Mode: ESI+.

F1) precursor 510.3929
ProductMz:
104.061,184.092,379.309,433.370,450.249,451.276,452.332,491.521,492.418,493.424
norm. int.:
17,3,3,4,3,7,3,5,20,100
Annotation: Ion formula probably C26H57NO6P+. This scan alone may not settle the call. tR 10.1 min.

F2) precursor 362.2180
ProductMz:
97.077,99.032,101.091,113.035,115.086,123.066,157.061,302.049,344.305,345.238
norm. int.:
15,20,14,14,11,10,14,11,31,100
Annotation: Ion formula probably C17H32NO7+. This scan alone may not settle the call. tR 10.0 min.

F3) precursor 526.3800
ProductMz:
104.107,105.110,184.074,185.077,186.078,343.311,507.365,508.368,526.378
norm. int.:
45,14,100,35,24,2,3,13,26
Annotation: Ion formula probably C26H55NO7P+. The selected precursor is its M+2 isotope peak. tR 9.1 min.

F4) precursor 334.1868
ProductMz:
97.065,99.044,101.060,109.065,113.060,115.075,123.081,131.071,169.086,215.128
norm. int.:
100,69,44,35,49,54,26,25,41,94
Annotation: Ion formula probably C15H28NO7+. The call may need more than this one scan. tR 9.5 min.
Peaks:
  97.065: C6H9O+
  99.044: C5H7O2+
  101.060: C5H9O2+
  109.065: C7H9O+
  113.060: C6H9O2+
  115.075: C6H11O2+
  123.081: C8H11O+
  131.071: C6H11O3+
  169.086: C9H13O3+
  215.128: C11H19O4+

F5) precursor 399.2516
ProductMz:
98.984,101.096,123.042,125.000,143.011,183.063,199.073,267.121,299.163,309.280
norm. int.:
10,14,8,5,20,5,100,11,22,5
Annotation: Likely Tri(butoxyethyl)phosphate, CCCCOCCOP(=O)(OCCOCCCC)OCCOCCCC (C18H39O7P, [M+H]+). Likely class: Organic phosphoric acids and derivatives. tR 9.4 min.
Candidates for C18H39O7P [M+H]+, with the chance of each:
  Tri(butoxyethyl)phosphate, CCCCOCCOP(=O)(OCCOCCCC)OCCOCCCC: 0.90
  none of these: 0.10
Peaks:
  98.984: H4O4P+
  101.096: C6H13O+ from *CCOCCCC
  125.000: C2H6O4P+
  143.011: C2H8O5P+
  199.073: C6H16O5P+
  299.163: C12H28O6P+ from *OP(=O)(OCCOCCCC)OCCOCCCC

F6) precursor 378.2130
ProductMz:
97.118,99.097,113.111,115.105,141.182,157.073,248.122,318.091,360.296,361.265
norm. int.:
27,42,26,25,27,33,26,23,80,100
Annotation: Ion formula probably C17H32NO8+. This scan alone may not settle the call. tR 9.7 min.

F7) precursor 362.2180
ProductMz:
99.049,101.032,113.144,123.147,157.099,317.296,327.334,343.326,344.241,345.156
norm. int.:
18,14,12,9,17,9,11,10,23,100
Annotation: Ion formula C17H32NO7+; adduct and structure open. This scan alone may not settle the call. tR 9.4 min.

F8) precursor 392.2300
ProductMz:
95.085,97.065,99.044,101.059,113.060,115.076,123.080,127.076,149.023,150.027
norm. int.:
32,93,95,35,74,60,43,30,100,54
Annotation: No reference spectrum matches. No confident formula. By mass alone: 127.076 C7H11O2+, 115.076 C6H11O2+, 113.060 C6H9O2+, 99.044 C5H7O2+, 97.065 C6H9O+, 95.085 C7H11+. tR 10.0 min.

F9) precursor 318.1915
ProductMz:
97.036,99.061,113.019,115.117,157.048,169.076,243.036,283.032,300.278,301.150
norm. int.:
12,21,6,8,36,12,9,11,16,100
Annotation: Ion formula C15H28NO6+; adduct and structure open. This scan alone may not settle the call. tR 9.7 min.

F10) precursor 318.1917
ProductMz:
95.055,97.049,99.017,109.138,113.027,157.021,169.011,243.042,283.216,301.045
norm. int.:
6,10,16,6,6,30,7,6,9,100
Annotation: Ion formula C15H28NO6+; adduct and structure open. This scan alone may not settle the call. Some main peaks are unassigned, so the spectrum may be mixed. tR 9.9 min.

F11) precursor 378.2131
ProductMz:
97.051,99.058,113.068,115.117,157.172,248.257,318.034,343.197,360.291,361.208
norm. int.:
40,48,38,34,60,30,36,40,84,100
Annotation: Ion formula probably C17H32NO8+. This scan alone may not settle the call. tR 9.9 min.

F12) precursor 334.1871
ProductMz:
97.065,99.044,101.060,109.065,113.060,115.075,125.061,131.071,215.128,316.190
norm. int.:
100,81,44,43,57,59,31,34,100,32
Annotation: Ion formula probably C15H28NO7+. The call may need more than this one scan. tR 10.1 min.
Peaks:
  97.065: C6H9O+
  99.044: C5H7O2+
  101.060: C5H9O2+
  109.065: C7H9O+
  113.060: C6H9O2+
  115.075: C6H11O2+
  125.061: C7H9O2+
  131.071: C6H11O3+
  215.128: C11H19O4+

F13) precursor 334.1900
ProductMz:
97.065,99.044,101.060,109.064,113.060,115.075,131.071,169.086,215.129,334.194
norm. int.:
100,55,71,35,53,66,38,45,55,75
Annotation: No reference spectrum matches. No confident formula. By mass alone: 131.071 C6H11O3+, 113.060 C6H9O2+. tR 9.0 min.

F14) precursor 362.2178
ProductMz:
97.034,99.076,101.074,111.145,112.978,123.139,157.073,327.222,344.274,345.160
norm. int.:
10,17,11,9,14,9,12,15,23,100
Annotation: Ion formula C17H32NO7+; adduct and structure open. This scan alone may not settle the call. tR 9.0 min.

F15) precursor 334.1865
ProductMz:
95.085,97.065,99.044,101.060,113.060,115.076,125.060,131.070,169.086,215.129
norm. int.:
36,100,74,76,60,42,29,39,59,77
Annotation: Ion formula probably C15H28NO7+. The call may need more than this one scan. tR 9.7 min.
Peaks:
  95.085: C7H11+
  97.065: C6H9O+
  99.044: C5H7O2+
  101.060: C5H9O2+
  113.060: C6H9O2+
  115.076: C6H11O2+
  125.060: C7H9O2+
  131.070: C6H11O3+
  169.086: C9H13O3+
  215.129: C11H19O4+

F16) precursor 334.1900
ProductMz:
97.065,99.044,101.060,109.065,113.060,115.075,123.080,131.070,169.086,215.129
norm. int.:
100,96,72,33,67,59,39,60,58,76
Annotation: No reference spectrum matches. No confident formula. By mass alone: 123.080 C8H11O+, 115.075 C6H11O2+, 113.060 C6H9O2+, 101.060 C5H9O2+. tR 9.8 min.

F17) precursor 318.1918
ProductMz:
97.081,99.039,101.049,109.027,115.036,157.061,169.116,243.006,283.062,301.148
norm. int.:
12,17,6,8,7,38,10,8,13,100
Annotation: Ion formula C15H28NO6+; adduct and structure open. This scan alone may not settle the call. Some main peaks are unassigned, so the spectrum may be mixed. tR 10.0 min.

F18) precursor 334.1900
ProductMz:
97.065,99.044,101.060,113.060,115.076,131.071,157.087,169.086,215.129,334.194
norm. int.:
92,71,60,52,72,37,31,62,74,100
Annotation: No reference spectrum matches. No confident formula. By mass alone: 157.087 C8H13O3+, 131.071 C6H11O3+, 115.076 C6H11O2+, 113.060 C6H9O2+, 101.060 C5H9O2+, 99.044 C5H7O2+, 97.065 C6H9O+. tR 9.9 min.

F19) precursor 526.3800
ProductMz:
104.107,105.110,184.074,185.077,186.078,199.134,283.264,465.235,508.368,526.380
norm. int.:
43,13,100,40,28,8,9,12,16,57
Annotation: Ion formula probably C26H55NO7P+. The selected precursor is its M+2 isotope peak. tR 9.3 min.

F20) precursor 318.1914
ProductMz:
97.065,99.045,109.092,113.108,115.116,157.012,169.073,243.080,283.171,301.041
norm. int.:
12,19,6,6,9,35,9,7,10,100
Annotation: Ion formula C15H28NO6+; adduct and structure open. This scan alone may not settle the call. Some main peaks are unassigned, so the spectrum may be mixed. tR 9.1 min.

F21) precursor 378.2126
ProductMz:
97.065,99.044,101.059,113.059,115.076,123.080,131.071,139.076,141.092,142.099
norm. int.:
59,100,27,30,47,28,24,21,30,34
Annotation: Ion formula probably C17H32NO8+. The call may need more than this one scan. tR 9.2 min.
Peaks:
  97.065: C6H9O+
  99.044: C5H7O2+
  101.059: C5H9O2+
  113.059: C6H9O2+
  115.076: C6H11O2+
  123.080: C8H11O+
  131.071: C6H11O3+
  139.076: C8H11O2+
  141.092: C8H13O2+

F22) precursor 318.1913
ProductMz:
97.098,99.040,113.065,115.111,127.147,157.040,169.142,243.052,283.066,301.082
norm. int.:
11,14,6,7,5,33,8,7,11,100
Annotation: Ion formula C15H28NO6+; adduct and structure open. This scan alone may not settle the call. Some main peaks are unassigned, so the spectrum may be mixed. tR 9.3 min.

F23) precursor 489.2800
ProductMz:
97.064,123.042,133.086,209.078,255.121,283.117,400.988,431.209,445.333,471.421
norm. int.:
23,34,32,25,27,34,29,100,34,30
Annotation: Ion formula probably C26H42NaO7+. This scan alone may not settle the call. tR 9.7 min.

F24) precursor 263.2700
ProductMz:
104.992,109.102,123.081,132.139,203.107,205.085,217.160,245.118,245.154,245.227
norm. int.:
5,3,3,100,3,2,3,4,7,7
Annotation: Ion formula probably C14H35N2O2+. tR 9.7 min.
Peaks:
  132.139: C7H18NO+

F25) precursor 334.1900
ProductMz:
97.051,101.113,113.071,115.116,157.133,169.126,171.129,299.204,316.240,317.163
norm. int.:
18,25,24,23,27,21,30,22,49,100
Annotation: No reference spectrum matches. No confident formula. Losses from the precursor: NH3 to 317.163. By mass alone: 113.071 C5H9N2O+, 97.051 C3H5N4+. tR 9.9 min.

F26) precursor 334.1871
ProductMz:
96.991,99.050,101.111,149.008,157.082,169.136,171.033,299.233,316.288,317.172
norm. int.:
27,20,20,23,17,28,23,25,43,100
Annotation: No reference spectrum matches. No confident formula. tR 10.1 min.

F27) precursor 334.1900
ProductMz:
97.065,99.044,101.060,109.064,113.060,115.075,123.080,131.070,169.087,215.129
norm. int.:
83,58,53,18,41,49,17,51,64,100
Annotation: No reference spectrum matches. No confident formula. By mass alone: 123.080 C8H11O+, 113.060 C6H9O2+, 99.044 C5H7O2+. tR 9.2 min.

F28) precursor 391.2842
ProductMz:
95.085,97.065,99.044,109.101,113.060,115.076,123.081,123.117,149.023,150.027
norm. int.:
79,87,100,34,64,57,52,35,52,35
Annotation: Likely formula C24H38O4 ([M+H]+, ion C24H39O4+). tR 9.6 min.
Peaks:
  95.085: C7H11+
  97.065: C6H9O+
  99.044: C5H7O2+
  109.101: C8H13+
  113.060: C6H9O2+
  115.076: C6H11O2+
  123.081: C8H11O+
  123.117: C9H15+
  149.023: C8H5O3+

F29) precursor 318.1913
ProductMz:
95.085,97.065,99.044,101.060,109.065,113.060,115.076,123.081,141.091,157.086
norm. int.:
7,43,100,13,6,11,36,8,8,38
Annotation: Likely formula C15H24O6 ([M+NH4]+, ion C15H28NO6+). tR 9.3 min.
Candidates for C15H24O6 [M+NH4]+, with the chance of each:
  CC=COC1C(C2COC(C)(C)O2)OC2OC(C)(C)OC21: 0.11
  none of these: 0.89
Peaks:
  95.085: C7H11+
  97.065: C6H9O+
  99.044: C5H7O2+
  101.060: C5H9O2+
  109.065: C7H9O+
  113.060: C6H9O2+
  115.076: C6H11O2+
  123.081: C8H11O+
  141.091: C8H13O2+
  157.086: C8H13O3+

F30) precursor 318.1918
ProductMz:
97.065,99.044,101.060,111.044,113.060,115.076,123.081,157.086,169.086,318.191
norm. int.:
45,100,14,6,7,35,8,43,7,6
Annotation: Likely formula C15H24O6 ([M+NH4]+, ion C15H28NO6+). tR 10.0 min.
Candidates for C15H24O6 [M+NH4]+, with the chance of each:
  CC=COC1C(C2COC(C)(C)O2)OC2OC(C)(C)OC21: 0.11
  none of these: 0.89
Peaks:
  97.065: C6H9O+
  99.044: C5H7O2+
  101.060: C5H9O2+
  111.044: C6H7O2+
  113.060: C6H9O2+
  115.076: C6H11O2+
  123.081: C8H11O+
  157.086: C8H13O3+
  169.086: C9H13O3+
  318.191: precursor

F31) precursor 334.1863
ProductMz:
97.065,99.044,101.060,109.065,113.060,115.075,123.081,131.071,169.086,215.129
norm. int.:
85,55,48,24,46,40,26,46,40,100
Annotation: Ion formula probably C15H28NO7+. The call may need more than this one scan. tR 9.4 min.
Peaks:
  97.065: C6H9O+
  99.044: C5H7O2+
  101.060: C5H9O2+
  109.065: C7H9O+
  113.060: C6H9O2+
  115.075: C6H11O2+
  123.081: C8H11O+
  131.071: C6H11O3+
  169.086: C9H13O3+
  215.129: C11H19O4+

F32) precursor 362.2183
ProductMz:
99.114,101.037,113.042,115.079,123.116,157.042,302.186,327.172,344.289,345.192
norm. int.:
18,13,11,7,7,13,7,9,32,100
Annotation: Ion formula probably C17H32NO7+. This scan alone may not settle the call. tR 10.1 min.
Peaks:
  123.116: C9H15+
  345.192: C17H29O7+ loss of NH3

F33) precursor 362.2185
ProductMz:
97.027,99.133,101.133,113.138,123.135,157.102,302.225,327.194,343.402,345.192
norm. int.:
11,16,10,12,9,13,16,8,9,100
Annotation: Ion formula probably C18H28N5O3+. tR 9.8 min.
Peaks:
  97.027: C3H3N3O+•
  101.133: C7H17+
  157.102: C12H13+
  345.192: C18H25N4O3+ loss of NH3

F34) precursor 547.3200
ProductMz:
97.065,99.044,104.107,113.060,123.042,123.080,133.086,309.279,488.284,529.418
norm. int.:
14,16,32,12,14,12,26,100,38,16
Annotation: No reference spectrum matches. No confident formula. By mass alone: 133.086 C6H13O3+, 113.060 C6H9O2+, 104.107 C5H14NO+, 99.044 C5H7O2+, 97.065 C6H9O+. Often a marker: 133.086 (polyethylene glycol unit), 104.107 (choline); isomers are possible. tR 9.6 min.

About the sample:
Species: Homo sapiens
Acquired on: LTQ Velos ETD
Method: LC-MS/MS lipidomics, positive mode
Material: blood plasma
Title: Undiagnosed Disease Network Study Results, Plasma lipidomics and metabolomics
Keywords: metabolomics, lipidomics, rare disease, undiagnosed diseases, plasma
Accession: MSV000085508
